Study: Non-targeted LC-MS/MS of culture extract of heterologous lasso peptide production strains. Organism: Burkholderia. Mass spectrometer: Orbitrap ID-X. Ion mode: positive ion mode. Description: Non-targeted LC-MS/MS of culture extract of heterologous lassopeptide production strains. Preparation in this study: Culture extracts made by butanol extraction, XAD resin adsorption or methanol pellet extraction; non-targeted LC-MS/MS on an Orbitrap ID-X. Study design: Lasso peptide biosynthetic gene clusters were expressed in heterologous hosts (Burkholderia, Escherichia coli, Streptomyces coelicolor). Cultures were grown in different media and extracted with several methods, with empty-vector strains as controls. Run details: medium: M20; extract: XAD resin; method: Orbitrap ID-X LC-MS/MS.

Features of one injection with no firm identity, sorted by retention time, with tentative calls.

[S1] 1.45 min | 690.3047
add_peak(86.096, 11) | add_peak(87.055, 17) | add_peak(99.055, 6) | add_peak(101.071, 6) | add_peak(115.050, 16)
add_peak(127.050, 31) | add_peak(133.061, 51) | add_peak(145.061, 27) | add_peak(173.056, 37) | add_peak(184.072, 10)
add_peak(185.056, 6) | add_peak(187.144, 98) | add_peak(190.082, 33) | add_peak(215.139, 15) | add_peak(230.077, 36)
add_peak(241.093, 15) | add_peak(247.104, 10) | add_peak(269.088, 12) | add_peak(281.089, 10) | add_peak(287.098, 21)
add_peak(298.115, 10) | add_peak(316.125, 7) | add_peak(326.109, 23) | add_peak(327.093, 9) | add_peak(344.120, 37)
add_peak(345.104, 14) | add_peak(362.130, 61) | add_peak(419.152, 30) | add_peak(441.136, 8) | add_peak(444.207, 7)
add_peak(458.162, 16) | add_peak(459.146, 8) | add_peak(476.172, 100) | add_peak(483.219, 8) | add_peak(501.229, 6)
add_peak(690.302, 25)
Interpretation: By mass alone: 173.056 C6H9N2O4+, 145.061 C5H9N2O3+, 127.050 C5H7N2O2+, 115.050 C4H7N2O2+, 101.071 C4H9N2O+, 99.055 C4H7N2O+, 87.055 C3H7N2O+, 86.096 C5H12N+.

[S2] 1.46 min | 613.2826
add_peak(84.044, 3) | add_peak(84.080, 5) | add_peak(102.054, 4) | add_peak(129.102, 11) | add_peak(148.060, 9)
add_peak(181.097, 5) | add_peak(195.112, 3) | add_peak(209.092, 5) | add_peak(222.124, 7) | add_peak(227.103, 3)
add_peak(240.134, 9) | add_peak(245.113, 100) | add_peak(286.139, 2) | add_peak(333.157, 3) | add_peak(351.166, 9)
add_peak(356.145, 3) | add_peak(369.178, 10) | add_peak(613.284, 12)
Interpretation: Ion formula probably C26H41N6O11+. (p = 0.60)

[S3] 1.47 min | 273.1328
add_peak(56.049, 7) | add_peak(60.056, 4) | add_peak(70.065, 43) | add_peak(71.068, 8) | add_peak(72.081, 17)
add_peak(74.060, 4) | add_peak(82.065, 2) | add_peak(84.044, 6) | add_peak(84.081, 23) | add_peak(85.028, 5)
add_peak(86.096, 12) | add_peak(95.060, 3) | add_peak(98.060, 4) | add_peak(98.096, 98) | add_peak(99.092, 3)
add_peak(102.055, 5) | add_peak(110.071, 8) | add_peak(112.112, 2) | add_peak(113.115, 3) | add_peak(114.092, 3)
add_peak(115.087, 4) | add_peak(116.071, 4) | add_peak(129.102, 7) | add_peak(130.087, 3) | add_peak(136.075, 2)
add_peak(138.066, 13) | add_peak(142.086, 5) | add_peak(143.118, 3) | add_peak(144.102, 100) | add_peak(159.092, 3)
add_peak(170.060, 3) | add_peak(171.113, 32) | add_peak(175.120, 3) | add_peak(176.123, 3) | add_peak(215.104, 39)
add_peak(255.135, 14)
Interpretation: [M+Na]+ of C12H18N4O2; a weak lead is Cyclo(histidyl-leucyl), CC(C)CC1NC(=O)C(Cc2cnc[nH]2)NC1=O or something close to it. Likely class: Carboxylic acids and derivatives. Another ion of the same compound would help confirm this. (p = 0.51)

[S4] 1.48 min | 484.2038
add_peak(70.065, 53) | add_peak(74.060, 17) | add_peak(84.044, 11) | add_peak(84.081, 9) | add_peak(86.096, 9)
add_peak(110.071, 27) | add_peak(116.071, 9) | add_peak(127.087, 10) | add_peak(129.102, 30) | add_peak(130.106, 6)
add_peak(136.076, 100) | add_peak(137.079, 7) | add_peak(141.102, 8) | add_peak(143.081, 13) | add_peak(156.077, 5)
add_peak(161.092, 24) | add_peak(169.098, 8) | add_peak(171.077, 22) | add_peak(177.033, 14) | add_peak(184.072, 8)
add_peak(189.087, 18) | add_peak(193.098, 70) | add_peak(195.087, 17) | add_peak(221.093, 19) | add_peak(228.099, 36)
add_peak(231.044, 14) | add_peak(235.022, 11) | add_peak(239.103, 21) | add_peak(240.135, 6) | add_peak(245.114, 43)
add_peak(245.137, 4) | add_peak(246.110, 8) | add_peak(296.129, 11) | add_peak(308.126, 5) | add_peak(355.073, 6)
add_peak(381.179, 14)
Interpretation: By mass alone: 161.092 C6H13N2O3+, 143.081 C6H11N2O2+, 136.076 C8H10NO+, 129.102 C6H13N2O+, 110.071 C5H8N3+, 84.044 C4H6NO+, 74.060 C3H8NO+, 70.065 C4H8N+. Commonly read as 136.076 (tyrosine immonium), 110.071 (histidine immonium), 70.065 (proline immonium), though other structures fit.

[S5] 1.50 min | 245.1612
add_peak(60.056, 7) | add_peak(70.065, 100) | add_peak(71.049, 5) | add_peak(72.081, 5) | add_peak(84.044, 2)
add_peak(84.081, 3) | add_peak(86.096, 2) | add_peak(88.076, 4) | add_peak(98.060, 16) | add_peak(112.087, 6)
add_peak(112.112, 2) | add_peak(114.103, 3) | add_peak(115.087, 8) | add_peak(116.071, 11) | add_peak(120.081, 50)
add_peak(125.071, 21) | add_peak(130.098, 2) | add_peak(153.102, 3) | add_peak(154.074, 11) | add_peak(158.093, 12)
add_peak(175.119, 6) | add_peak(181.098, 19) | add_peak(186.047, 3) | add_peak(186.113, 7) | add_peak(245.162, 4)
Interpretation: [M+H]+ of C10H20N4O3; a weak lead is C4:0 N-Acyl Arginine, CCCC(=O)NC(CCCNC(=N)N)C(=O)O or something close to it. This structure is predicted, not taken from a compound database. (p = 0.71).
Possible structures for C10H20N4O3 [M+H]+ (probability): C4:0 N-Acyl Arginine, CCCC(=O)NC(CCCNC(=N)N)C(=O)O (in silico): 0.71 | none of these: 0.29

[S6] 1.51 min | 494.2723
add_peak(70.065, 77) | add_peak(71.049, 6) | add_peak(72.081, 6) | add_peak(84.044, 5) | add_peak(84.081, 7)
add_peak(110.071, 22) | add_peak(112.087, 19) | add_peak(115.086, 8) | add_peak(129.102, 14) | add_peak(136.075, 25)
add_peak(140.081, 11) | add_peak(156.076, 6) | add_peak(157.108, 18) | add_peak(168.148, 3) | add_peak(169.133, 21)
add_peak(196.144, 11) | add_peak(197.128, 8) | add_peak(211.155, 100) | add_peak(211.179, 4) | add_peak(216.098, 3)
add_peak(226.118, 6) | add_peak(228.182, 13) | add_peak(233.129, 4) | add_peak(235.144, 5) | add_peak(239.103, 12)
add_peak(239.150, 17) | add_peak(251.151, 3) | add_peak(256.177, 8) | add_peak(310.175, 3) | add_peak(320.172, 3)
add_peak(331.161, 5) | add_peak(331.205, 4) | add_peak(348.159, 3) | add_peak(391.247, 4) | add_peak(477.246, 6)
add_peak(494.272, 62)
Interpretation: Ion formula probably C22H36N7O6+. (p = 0.60)

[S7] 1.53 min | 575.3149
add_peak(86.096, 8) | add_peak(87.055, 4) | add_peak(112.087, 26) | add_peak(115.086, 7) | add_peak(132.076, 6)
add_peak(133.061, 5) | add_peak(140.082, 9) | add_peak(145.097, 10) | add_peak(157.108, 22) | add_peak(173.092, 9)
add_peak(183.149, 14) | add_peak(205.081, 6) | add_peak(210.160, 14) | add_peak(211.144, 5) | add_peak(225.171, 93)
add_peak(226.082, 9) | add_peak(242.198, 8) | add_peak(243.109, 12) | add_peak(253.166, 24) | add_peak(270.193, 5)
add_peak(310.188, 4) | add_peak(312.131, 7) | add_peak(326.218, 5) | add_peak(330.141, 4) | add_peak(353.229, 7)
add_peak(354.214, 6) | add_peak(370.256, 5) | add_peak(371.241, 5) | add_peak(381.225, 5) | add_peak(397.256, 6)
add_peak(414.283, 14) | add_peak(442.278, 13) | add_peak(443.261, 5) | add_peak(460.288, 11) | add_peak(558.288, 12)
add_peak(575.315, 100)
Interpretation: Ion formula probably C23H43N8O9+. (p = 0.72)

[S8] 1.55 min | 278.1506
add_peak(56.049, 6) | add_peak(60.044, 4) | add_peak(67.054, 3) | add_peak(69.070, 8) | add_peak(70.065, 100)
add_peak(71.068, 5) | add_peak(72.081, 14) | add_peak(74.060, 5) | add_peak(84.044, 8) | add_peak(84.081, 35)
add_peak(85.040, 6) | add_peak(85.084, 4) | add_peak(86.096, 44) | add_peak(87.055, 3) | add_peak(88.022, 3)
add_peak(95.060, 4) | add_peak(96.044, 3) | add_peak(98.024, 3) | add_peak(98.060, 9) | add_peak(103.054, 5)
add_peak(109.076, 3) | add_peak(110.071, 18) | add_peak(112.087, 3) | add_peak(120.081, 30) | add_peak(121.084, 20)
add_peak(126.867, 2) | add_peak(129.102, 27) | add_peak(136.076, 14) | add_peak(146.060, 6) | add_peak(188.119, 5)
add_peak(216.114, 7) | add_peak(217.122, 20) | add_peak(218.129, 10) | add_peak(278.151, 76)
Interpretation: Formula candidates: C14H20N3O3+ (97% of fragment height). The first would be C14H19N3O3 as [M+H]+. By mass alone: 136.076 C8H10NO+, 129.102 C6H13N2O+, 120.081 C8H10N+, 110.071 C5H8N3+, 86.096 C5H12N+, 84.081 C5H10N+, 72.081 C4H10N+, 70.065 C4H8N+. Commonly read as 120.081 (phenylalanine immonium), 110.071 (histidine immonium), 86.096 (leucine or isoleucine immonium), though other structures fit.

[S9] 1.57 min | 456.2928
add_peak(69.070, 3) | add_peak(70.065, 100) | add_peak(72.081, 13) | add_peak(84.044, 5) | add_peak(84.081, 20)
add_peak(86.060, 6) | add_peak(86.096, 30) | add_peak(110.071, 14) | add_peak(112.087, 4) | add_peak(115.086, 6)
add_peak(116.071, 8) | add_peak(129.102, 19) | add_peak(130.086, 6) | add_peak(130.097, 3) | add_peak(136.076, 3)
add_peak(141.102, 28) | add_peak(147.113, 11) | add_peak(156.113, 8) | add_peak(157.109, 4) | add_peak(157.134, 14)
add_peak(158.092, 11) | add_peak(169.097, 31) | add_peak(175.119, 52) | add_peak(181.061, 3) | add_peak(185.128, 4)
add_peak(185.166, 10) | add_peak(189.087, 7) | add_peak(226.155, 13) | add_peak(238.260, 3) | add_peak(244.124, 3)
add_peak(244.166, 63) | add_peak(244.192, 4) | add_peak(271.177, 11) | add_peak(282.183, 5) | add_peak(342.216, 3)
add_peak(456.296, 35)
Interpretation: Likely formula C20H37N7O5 ([M+H]+, ion C20H38N7O5+). This scan alone may not settle the call. (p = 0.78)

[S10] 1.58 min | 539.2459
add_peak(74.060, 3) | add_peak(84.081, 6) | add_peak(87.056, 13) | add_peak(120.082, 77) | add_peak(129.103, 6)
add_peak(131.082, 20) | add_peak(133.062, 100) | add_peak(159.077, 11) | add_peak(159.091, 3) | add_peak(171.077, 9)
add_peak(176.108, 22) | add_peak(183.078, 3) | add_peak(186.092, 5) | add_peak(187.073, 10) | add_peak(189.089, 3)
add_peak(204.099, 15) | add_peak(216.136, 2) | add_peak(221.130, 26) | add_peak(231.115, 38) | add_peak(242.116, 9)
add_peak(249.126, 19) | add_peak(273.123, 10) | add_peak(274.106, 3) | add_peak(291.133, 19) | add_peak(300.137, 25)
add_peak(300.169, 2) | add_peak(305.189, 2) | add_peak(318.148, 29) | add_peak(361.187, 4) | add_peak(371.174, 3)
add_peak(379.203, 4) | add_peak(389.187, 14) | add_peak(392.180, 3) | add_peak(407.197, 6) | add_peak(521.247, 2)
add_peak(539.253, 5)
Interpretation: By mass alone: 129.103 C6H13N2O+, 87.056 C3H7N2O+, 84.081 C5H10N+.

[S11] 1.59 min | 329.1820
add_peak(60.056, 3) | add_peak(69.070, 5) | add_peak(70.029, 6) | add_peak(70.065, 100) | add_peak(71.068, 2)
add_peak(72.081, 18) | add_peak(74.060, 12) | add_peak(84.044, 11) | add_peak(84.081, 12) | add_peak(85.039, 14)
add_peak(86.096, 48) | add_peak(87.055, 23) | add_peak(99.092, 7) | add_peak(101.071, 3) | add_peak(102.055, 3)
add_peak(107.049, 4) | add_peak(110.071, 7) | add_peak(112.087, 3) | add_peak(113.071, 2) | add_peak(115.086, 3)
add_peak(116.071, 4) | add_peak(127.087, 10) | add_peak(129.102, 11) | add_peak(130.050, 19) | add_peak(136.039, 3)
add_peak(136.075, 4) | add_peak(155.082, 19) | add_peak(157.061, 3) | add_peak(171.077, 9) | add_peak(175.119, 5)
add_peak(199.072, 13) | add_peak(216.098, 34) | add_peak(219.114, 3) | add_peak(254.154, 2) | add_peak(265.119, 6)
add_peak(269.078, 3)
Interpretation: Likely formula C14H24N4O5 ([M+H]+, ion C14H25N4O5+). (p = 0.80)

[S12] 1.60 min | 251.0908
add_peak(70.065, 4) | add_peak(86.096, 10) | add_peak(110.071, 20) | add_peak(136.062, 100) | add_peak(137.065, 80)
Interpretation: Neutral losses: C2H8NO4P to 110.071. By mass alone: 110.071 C5H8N3+, 86.096 C5H12N+. Commonly read as 110.071 (histidine immonium), though other structures fit.

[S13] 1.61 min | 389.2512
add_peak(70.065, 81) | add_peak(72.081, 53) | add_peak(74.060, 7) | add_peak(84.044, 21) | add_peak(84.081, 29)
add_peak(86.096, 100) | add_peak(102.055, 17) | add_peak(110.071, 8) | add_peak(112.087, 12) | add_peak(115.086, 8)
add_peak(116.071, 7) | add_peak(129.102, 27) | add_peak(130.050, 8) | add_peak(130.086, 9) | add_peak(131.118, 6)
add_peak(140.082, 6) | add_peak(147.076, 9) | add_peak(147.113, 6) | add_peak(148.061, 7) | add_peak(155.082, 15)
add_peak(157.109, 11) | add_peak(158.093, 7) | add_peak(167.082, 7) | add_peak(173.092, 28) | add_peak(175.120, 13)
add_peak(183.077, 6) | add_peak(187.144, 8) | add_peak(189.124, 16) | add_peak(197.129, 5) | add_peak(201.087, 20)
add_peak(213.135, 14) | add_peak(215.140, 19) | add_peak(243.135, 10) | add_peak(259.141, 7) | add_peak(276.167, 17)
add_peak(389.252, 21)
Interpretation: Likely formula C16H32N6O5 ([M+H]+, ion C16H33N6O5+). This scan alone may not settle the call. (p = 0.83)

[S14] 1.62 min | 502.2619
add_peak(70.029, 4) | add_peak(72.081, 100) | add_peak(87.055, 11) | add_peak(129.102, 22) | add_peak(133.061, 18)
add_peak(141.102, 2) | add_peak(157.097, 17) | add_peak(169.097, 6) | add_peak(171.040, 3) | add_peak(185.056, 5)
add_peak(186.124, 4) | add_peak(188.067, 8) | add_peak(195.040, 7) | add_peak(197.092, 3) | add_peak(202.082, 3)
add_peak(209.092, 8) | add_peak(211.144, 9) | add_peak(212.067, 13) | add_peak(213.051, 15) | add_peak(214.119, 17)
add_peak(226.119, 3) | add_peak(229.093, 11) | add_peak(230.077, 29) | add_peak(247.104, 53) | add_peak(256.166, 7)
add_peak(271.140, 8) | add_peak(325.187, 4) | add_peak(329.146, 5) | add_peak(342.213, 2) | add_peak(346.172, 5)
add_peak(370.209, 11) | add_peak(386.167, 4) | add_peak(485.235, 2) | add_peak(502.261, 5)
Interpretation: By mass alone: 169.097 C8H13N2O2+, 157.097 C7H13N2O2+, 129.102 C6H13N2O+, 87.055 C3H7N2O+, 72.081 C4H10N+.

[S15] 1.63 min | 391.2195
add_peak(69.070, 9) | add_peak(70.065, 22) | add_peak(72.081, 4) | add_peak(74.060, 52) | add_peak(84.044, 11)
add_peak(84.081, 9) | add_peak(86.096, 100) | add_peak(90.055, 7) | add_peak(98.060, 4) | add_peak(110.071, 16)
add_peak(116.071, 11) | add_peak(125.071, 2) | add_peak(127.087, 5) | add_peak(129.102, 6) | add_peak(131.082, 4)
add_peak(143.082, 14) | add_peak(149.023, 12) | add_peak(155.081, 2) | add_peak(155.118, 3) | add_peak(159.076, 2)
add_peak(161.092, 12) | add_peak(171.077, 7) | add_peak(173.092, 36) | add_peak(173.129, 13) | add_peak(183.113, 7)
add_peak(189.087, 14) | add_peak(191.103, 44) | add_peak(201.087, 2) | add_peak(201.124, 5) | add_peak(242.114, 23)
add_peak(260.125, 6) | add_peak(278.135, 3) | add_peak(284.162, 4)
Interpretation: Ion formula probably C16H31N4O7+. (p = 0.65)

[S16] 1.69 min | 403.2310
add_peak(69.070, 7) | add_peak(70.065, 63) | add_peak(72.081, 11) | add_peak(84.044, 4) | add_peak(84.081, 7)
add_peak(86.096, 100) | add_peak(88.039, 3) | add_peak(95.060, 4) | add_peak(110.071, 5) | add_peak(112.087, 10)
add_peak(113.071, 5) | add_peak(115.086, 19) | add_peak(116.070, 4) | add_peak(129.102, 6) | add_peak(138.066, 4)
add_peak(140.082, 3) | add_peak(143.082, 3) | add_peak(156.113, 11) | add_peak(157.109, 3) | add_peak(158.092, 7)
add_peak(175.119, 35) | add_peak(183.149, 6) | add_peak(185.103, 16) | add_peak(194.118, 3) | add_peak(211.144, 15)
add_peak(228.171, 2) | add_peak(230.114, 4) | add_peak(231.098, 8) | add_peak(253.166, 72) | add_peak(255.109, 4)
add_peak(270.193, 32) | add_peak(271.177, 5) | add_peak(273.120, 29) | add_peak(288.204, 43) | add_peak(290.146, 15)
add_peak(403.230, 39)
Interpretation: Formula candidates: C16H31N6O6+ (100% of fragment height). By mass alone: 158.092 C6H12N3O2+, 156.113 C7H14N3O+, 115.086 C5H11N2O+, 112.087 C5H10N3+, 86.096 C5H12N+, 84.081 C5H10N+, 72.081 C4H10N+, 70.065 C4H8N+. Commonly read as 86.096 (leucine or isoleucine immonium), 70.065 (proline immonium), though other structures fit.
